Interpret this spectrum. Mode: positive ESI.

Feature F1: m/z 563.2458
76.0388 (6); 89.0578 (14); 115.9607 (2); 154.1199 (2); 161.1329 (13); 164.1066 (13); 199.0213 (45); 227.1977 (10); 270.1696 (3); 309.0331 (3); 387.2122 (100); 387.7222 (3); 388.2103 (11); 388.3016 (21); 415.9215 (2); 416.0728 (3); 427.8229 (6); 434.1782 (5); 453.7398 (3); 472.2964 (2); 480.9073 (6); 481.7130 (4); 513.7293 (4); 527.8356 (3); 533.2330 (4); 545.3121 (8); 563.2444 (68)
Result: Tentative composition C27H40NaO11+. tR 485 s.
Assigned peaks: 161.1329 C12H17+ | 199.0213 C6H8NaO6+ | 387.2122 C21H32NaO5+ | 533.2330 C26H38NaO10+ | 563.2444 precursor

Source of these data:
Organism or sample type: Homo sapiens
Mass spectrometer: 6545 Q-TOF LC/MS
Dose: 5 uL injection
Method: reversed-phase LC
Project: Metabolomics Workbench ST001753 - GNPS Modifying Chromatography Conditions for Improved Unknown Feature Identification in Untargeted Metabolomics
